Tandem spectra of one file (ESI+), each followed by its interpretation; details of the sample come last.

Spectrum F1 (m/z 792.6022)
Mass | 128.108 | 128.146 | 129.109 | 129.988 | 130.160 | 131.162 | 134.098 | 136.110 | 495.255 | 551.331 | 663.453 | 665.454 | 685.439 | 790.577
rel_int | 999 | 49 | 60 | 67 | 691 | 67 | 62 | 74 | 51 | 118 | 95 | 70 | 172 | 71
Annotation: By mass alone: 134.098 C9H12N+, 130.160 C8H20N+. RT 12.8 min.

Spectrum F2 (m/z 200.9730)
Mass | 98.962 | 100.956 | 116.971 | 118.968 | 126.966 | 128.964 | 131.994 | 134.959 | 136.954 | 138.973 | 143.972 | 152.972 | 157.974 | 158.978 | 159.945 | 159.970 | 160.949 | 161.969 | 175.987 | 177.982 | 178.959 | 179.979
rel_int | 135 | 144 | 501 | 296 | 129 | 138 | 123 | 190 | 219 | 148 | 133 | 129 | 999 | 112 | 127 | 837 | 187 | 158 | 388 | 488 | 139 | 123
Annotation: Reads as inorganic or metal-containing ion. Estimated probability 0.80. RT 14.2 min.

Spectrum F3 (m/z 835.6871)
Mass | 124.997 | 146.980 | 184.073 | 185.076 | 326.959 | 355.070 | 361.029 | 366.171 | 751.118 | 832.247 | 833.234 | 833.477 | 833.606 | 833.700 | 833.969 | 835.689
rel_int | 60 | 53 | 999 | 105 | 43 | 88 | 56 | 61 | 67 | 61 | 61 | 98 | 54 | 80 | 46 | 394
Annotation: C46H96N2O8P+; most likely C46H95N2O8P as [M+H]+. No structure assigned. Estimated probability 0.87. RT 14.2 min.
Annotated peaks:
  835.689 = precursor
  184.073 = C5H15NO4P+
  124.997 = C4HN2O3+

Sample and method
Organism: Tunicata
Instrument: Bruker Maxis qTOF
Preparation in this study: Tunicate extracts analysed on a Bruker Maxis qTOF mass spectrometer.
Material: tunicate extract
Setting: South Africa marine collection
Method: Bruker Maxis qTOF
Dataset: South African Tunicate Collection
Accession: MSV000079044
